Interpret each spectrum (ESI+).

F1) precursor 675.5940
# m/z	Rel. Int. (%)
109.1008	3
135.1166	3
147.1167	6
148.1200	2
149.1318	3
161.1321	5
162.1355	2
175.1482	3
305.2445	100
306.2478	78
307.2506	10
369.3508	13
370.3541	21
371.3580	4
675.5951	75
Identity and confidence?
Low-mass fragments fit 161.1321 C12H17+, 147.1167 C11H15+. Retention 29.5 min.

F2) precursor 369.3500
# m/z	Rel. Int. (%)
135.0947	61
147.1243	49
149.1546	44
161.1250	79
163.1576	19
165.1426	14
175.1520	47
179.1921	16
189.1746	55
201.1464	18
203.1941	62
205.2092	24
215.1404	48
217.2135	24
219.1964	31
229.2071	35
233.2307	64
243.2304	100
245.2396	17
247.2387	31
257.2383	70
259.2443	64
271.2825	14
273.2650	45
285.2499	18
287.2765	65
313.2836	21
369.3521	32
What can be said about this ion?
Ion formula probably C27H45+. This scan alone may not settle the call. Some main peaks are unassigned, so the spectrum may be mixed. Retention 29.5 min.

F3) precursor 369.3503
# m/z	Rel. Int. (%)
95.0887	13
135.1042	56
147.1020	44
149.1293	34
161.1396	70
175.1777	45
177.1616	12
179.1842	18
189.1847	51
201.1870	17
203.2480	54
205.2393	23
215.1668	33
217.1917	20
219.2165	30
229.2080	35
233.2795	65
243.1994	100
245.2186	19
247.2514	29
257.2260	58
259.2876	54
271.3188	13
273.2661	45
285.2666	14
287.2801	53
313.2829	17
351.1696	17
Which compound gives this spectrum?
Ion formula C27H45+; adduct and structure open. This scan alone may not settle the call. Some main peaks are unassigned, so the spectrum may be mixed. Retention 29.2 min.

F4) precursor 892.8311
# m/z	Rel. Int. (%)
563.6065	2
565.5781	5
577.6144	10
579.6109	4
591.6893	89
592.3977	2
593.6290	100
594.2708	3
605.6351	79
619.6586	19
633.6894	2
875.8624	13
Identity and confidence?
Ion formula probably C56H110NO6+. This scan alone may not settle the call. Retention 29.1 min.

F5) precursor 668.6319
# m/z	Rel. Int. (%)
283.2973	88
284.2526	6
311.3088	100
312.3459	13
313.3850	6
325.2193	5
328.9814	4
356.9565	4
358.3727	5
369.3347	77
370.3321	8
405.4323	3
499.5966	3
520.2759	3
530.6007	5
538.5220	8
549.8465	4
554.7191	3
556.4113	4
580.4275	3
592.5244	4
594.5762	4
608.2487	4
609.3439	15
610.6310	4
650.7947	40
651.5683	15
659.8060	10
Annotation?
Ion formula C45H82NO2+; adduct and structure open. This scan alone may not settle the call. Some main peaks are unassigned, so the spectrum may be mixed. Retention 29.5 min.

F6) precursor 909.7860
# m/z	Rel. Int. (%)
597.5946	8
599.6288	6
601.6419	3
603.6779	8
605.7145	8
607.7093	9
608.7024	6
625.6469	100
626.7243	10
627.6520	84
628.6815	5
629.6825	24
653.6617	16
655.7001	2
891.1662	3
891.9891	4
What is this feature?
Ion formula C57H106NaO6+; adduct and structure open. This scan alone may not settle the call. Retention 29.1 min.

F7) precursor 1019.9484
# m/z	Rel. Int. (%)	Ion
95.0851	9	C7H11+
97.1008	5	C7H13+
107.0851	6	C8H11+
109.1009	11	C8H13+
111.1163	4	C8H15+
121.1009	7	C9H13+
123.1165	7	C9H15+
135.1165	11	C10H15+
147.1167	13	C11H15+
149.1324	10	C11H17+
161.1323	14	C12H17+
163.1480	5	C12H19+
175.1482	7	C13H19+
189.1633	4	C14H21+
219.2105	4	C16H27+
243.2100	6	C18H27+
247.2414	5	C18H31+
257.2263	4	C19H29+
259.2417	4	C19H31+
273.2573	5	C20H33+
287.2731	4	C21H35+
369.3510	40	C27H45+
649.5916	4	C45H77O2+
689.6225	8	C48H81O2+
697.6642	6	C51H85+
737.6943	13	C54H89+
743.6708	6	C52H87O2+
1019.9493	100	precursor
Annotation?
C72H123O2+; most likely C72H122O2 as [M+H]+. No structure assigned. This scan alone may not settle the call. Retention 29.4 min.
Structure candidates for C72H122O2 [M+H]+, most likely first: CC(C)CCCC(C)C1CCC2C3CC=C4CC(CCCCCCCCC=CCCCCCCCC(=O)OC5CCC6(C)C(=CCC7C6CCC6(C)C(C(C)CCCC(C)C)CCC76)C5)CCC4(C)C3CCC12C (0.25) | other (0.75)

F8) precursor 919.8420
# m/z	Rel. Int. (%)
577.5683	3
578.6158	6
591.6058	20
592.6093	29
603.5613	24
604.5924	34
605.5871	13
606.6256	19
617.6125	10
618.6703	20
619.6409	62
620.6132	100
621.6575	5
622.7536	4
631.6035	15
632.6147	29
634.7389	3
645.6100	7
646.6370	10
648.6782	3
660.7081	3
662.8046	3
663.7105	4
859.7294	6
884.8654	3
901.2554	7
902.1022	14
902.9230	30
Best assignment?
Ion formula probably C57H111N2O6+. Another ion of the same compound would help confirm this. Retention 29.0 min.

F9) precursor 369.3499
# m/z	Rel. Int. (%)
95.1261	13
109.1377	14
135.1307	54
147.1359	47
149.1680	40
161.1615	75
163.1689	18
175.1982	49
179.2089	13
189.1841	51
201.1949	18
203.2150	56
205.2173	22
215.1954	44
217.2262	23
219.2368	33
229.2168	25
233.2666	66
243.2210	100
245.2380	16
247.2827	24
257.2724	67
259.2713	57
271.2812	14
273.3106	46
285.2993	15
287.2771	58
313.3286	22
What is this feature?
Ion formula C27H45+; adduct and structure open. This scan alone may not settle the call. Some main peaks are unassigned, so the spectrum may be mixed. Retention 29.3 min.

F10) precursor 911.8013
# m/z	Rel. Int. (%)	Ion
95.0852	2	C7H11+
97.1008	1	C7H13+
109.1010	1	C8H13+
111.1166	1
123.1168	1	C9H15+
265.2523	1	C18H33O+
267.2679	1	C18H35O+
577.5190	2	C37H69O4+
578.5233	1
579.5333	1
599.5011	2	C37H68NaO4+
600.5052	1
601.5159	1
605.5500	18	C39H73O4+
606.5538	7
607.5651	9	C39H75O4+
608.5696	4
627.5316	19	C39H72NaO4+
628.5359	8
629.5468	9
630.5513	3
633.5807	3	C41H77O4+
634.5843	1
655.5624	3	C41H76NaO4+
656.5685	1
911.8035	100	precursor
Which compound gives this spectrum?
C57H108NaO6+; most likely C57H108O6 as [M+Na]+. No structure assigned. Retention 29.5 min.

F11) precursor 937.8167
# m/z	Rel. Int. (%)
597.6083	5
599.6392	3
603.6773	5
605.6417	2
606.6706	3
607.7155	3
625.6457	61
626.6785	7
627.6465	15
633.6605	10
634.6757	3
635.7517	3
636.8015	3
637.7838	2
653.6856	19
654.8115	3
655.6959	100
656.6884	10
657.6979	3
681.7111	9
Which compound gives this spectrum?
Ion formula C59H110NaO6+; adduct and structure open. This scan alone may not settle the call. Retention 29.6 min.

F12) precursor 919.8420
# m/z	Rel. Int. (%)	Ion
95.0852	21	C7H11+
97.1006	14	C7H13+
107.0846	5	C8H11+
109.1009	22	C8H13+
111.1169	8	C8H15+
121.1006	9	C9H13+
123.1169	8	C9H15+
135.1156	12	C10H15+
137.1318	6	C10H17+
247.2420	6	C18H31+
265.2518	23	C18H33O+
309.2787	6	C20H37O2+
311.2978	6
495.3619	5
591.5355	17	C38H71O4+
592.5377	29
603.5315	23
604.5369	26
605.5527	9
606.5520	16
617.5537	9
618.5510	20
619.5635	51	C40H75O4+
620.5685	100
631.5663	12	C41H75O4+
632.5683	29
646.5887	11	C42H78O4+•
695.6141	4	C43H83O6+
Annotation?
Ion formula C57H111N2O6+; adduct and structure open. Another ion of the same compound would help confirm this. Retention 29.0 min.

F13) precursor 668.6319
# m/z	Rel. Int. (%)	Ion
121.0196	5
196.7650	5
283.2628	90	C18H35O2+
311.2940	100	C20H39O2+
356.9764	6
456.0074	6
466.3500	6
468.8834	7
470.2818	7
657.7285	6
What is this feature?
A weak lead: CE 18:1, C45H78O2, [M+NH4]+. Retention 29.5 min.

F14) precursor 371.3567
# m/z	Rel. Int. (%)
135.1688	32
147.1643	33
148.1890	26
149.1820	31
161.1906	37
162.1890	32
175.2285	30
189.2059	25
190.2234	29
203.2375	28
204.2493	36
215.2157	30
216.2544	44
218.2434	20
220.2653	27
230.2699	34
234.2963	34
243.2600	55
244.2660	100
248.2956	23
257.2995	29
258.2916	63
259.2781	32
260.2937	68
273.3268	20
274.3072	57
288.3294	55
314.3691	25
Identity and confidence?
Ion formula probably C27H45+. What was isolated is the M+2 isotope of that ion. Retention 29.3 min.

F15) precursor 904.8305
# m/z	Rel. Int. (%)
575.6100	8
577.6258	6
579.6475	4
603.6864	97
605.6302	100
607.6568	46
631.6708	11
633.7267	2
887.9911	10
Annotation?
Ion formula probably C57H110NO6+. Retention 29.0 min.

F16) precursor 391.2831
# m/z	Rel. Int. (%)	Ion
90.8835	6
95.0857	7	C7H11+
99.0438	8	C5H7O2+
109.1010	9	C8H13+
125.0593	9	C7H9O2+
133.0862	6
149.0231	100	C8H5O3+
150.0265	56
153.0909	9	C9H13O2+
168.1105	7
244.7513	6
250.1822	6
260.7646	6
270.1809	6
374.2323	11
Best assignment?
[M+H]+ of C24H38O4; a weak lead is Dioctyl Phthalate, CCCCCCCCOC(=O)c1ccccc1C(=O)OCCCCCCCC or something close to it. Likely class: Benzene and substituted derivatives. Retention 29.2 min.
Structure candidates for C24H38O4 [M+H]+, most likely first: Dioctyl Phthalate, CCCCCCCCOC(=O)c1ccccc1C(=O)OCCCCCCCC (0.08) | Di-n-2-propylpentylphthalate, CCCC(CCC)COC(=O)c1ccccc1C(=O)OCC(CCC)CCC (0.03) | other (0.89)

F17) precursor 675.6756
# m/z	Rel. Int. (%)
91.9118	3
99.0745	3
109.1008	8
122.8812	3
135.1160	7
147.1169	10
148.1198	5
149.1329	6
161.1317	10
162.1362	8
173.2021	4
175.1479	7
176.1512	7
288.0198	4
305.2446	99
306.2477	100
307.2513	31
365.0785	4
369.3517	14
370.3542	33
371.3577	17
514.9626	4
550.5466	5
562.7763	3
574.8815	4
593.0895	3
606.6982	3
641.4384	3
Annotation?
Low-mass fragments fit 161.1317 C12H17+, 149.1329 C11H17+, 147.1169 C11H15+, 135.1160 C10H15+, 109.1008 C8H13+. Retention 29.3 min.

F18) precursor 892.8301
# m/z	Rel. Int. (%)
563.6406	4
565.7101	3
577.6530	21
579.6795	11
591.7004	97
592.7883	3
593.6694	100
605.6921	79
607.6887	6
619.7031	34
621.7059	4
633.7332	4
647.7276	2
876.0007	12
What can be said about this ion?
Ion formula probably C56H110NO6+. This scan alone may not settle the call. Retention 29.2 min.

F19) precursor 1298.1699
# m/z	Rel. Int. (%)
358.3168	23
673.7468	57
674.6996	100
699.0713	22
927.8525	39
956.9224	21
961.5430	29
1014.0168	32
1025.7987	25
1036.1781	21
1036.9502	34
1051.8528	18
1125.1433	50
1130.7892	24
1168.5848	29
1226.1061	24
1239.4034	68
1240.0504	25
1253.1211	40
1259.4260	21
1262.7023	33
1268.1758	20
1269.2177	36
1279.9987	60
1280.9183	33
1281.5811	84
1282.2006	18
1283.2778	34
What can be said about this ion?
Ion formula probably C90H153O4+. Another ion of the same compound would help confirm this. Retention 29.5 min.

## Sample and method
Mass spectrometer: LTQ Velos ETD
Method: LC-MS/MS lipidomics positive mode
Run type: pooled QC
Project: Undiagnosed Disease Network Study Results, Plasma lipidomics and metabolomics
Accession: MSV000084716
